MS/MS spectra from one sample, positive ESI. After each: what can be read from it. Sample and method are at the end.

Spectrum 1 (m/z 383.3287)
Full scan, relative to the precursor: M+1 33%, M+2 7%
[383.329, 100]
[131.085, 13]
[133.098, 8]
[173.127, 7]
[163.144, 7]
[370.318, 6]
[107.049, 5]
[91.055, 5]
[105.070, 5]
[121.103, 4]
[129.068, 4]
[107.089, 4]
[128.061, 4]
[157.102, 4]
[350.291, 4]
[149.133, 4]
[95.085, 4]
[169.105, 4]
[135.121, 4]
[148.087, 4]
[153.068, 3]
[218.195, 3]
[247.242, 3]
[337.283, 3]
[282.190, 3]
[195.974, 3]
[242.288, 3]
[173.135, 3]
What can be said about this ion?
The ion is C27H43O+. This scan alone may not settle the call. Elutes at 856 s. Collision energy 15.

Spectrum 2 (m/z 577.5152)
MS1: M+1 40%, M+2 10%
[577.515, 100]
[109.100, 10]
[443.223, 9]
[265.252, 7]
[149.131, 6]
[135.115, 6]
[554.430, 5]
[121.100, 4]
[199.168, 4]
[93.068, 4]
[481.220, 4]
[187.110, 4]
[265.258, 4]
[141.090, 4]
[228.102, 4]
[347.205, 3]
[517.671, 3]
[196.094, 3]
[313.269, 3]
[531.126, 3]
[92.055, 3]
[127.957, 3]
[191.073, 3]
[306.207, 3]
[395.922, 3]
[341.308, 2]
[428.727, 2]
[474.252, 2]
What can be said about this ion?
Tentative composition C37H69O4+. This scan alone may not settle the call. Elutes at 856 s. Collision energy 15.

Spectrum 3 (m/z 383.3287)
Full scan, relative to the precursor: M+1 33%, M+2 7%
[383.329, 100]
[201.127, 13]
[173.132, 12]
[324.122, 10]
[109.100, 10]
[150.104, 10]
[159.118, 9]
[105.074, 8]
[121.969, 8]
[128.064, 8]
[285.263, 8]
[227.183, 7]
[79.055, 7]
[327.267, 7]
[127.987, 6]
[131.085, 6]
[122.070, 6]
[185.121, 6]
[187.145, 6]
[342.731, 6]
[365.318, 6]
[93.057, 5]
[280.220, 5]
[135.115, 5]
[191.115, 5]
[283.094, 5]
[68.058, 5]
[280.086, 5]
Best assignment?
The ion is C27H43O+. This scan alone may not settle the call. Elutes at 858 s. Collision energy 15.

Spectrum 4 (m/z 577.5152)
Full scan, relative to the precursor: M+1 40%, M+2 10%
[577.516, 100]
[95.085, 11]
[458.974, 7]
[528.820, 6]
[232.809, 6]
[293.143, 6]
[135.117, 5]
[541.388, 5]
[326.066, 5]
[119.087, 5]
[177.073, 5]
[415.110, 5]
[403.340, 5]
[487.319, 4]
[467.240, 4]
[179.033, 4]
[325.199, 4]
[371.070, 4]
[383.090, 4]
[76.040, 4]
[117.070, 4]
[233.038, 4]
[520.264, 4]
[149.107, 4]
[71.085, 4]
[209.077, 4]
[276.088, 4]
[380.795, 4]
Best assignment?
The ion is C37H69O4+. This scan alone may not settle the call. Elutes at 858 s. Collision energy 15.

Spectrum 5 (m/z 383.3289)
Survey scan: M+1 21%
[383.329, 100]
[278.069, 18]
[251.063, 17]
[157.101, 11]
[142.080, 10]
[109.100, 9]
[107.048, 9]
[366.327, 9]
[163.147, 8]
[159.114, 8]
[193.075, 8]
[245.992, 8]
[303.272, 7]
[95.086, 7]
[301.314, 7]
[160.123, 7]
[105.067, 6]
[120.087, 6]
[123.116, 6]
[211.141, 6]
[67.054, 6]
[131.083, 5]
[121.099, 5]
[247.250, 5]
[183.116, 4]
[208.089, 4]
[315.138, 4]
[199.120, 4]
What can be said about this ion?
The ion is C27H43O+. This scan alone may not settle the call. Elutes at 859 s. Collision energy 15.

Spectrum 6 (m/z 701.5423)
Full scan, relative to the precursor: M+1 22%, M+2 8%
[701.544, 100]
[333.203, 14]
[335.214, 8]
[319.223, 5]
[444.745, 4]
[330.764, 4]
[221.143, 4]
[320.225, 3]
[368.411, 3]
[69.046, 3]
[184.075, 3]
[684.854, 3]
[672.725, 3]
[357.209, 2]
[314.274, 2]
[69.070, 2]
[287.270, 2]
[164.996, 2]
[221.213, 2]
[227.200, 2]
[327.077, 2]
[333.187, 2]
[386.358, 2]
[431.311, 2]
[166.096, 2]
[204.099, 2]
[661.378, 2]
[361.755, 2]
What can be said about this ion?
No formula scored well. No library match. Elutes at 859 s. Collision energy 15.

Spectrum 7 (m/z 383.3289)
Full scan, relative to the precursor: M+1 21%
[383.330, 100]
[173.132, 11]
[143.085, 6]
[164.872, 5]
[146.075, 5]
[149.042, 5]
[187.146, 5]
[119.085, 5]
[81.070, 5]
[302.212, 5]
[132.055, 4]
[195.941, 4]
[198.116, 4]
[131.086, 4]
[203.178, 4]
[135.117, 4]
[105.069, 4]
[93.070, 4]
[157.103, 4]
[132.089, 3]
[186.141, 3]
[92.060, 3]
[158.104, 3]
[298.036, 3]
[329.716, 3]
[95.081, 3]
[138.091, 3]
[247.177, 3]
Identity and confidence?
The ion is C27H43O+. This scan alone may not settle the call. Elutes at 860 s. Collision energy 15.

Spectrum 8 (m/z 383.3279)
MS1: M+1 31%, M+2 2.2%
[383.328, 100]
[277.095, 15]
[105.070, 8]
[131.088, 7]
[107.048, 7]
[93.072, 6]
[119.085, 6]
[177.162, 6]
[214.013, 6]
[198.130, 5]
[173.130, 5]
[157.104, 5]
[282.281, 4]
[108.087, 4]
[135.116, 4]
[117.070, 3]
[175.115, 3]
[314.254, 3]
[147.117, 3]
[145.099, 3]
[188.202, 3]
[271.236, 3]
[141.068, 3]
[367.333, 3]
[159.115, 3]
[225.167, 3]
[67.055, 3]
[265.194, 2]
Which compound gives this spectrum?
The ion is C27H43O+. This scan alone may not settle the call. Elutes at 861 s. Collision energy 15.

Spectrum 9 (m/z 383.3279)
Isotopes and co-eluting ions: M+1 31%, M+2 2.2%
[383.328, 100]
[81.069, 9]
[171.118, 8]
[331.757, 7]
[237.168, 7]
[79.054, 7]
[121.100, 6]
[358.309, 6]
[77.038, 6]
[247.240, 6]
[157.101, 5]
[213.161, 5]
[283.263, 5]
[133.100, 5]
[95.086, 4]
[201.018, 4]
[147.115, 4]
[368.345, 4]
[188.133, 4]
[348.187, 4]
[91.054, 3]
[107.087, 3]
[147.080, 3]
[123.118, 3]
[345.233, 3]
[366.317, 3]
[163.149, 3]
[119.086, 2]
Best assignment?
The ion is C27H43O+. This scan alone may not settle the call. Elutes at 862 s. Collision energy 15.

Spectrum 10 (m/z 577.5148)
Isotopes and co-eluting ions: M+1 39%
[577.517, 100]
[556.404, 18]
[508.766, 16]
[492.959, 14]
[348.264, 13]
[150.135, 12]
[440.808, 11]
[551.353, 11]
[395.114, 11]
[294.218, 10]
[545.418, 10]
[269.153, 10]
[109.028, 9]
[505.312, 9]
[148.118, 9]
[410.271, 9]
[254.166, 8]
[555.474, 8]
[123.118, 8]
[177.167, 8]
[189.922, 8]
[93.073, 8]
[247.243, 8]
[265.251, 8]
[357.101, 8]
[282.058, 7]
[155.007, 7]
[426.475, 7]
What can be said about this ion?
Tentative composition C37H69O4+. This scan alone may not settle the call. Elutes at 862 s. Collision energy 15.

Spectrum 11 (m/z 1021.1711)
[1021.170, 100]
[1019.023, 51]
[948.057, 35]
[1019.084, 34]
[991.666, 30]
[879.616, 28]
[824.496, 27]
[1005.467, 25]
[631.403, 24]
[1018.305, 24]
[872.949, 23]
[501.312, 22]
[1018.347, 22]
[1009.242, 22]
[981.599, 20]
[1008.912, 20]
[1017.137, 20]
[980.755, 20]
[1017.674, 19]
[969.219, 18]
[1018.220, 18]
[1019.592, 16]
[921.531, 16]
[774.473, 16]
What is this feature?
Likely multiply charged ion. Another ion of the same compound would help confirm this. (p = 0.90) The spectrum may be mixed. Elutes at 865 s. Collision energy 15.

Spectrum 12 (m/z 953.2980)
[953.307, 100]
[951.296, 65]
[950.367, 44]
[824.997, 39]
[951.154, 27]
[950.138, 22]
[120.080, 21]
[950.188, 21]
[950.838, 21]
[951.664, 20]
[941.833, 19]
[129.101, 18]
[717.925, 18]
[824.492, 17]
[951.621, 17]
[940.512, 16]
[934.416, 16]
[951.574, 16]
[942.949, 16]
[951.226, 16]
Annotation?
Likely multiply charged ion. Another ion of the same compound would help confirm this. (p = 0.90) The spectrum may be mixed. Elutes at 866 s. Collision energy 15.

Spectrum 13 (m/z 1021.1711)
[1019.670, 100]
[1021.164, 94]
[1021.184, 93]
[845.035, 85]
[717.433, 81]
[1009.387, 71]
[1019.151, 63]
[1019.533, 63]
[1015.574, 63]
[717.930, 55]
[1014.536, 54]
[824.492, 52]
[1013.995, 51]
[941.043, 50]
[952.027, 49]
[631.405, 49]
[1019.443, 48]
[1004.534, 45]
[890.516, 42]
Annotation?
Likely multiply charged ion. Another ion of the same compound would help confirm this. (p = 0.90) The spectrum may be mixed. Elutes at 866 s. Collision energy 15.

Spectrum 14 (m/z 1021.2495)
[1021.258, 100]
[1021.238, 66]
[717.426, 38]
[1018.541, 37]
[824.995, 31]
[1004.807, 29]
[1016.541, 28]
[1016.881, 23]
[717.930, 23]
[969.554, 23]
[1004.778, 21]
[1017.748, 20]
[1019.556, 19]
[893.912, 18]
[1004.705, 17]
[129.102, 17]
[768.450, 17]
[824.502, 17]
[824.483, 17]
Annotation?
Likely multiply charged ion. Another ion of the same compound would help confirm this. (p = 0.90) The spectrum may be mixed. Elutes at 868 s. Collision energy 15.

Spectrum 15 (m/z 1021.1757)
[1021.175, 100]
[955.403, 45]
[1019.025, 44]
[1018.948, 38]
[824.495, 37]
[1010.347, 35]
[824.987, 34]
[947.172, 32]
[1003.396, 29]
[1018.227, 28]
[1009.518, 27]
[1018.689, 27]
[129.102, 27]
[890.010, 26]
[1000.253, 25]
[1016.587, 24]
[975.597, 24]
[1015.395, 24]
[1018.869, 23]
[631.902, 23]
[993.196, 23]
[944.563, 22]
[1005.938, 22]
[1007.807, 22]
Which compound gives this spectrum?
Likely multiply charged ion. Another ion of the same compound would help confirm this. (p = 0.90) The spectrum may be mixed. Elutes at 872 s. Collision energy 15.

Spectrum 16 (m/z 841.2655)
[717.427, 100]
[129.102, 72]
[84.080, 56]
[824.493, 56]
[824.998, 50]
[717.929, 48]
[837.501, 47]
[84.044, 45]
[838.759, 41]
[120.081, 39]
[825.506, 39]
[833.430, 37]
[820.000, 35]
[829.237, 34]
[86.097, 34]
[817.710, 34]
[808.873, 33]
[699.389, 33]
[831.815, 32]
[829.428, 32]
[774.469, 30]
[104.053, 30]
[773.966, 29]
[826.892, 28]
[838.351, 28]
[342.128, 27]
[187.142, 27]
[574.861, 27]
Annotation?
No formula scored well. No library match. The spectrum may be mixed. Elutes at 873 s. Collision energy 15.

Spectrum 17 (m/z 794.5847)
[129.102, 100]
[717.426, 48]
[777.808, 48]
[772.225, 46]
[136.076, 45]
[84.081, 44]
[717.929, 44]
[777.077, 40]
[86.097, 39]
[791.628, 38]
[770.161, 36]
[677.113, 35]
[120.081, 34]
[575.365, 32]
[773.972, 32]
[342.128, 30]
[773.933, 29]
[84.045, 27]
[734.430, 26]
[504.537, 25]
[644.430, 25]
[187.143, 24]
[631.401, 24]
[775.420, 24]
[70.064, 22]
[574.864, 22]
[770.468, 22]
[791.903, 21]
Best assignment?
Likely multiply charged ion. Another ion of the same compound would help confirm this. (p = 0.90) The spectrum may be mixed. Elutes at 875 s. Collision energy 15.

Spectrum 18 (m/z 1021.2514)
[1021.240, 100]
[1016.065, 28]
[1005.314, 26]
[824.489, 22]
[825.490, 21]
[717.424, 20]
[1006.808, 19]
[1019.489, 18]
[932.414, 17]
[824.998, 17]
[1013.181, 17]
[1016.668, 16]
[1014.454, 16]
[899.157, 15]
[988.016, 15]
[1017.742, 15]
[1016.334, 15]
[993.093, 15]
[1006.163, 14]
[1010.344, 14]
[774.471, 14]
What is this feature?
Likely multiply charged ion. Another ion of the same compound would help confirm this. (p = 0.90) The spectrum may be mixed. Elutes at 876 s. Collision energy 15.

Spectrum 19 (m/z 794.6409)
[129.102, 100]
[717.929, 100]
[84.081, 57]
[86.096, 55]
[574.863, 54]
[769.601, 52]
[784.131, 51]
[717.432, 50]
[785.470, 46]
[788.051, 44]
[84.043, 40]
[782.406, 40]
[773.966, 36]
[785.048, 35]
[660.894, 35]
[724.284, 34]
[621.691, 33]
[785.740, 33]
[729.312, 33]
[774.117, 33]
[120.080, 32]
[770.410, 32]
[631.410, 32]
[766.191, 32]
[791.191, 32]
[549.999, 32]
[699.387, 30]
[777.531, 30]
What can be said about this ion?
No formula scored well. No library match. The spectrum may be mixed. Elutes at 877 s. Collision energy 15.

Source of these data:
Acquired on: Waters SYNAPT G2-S
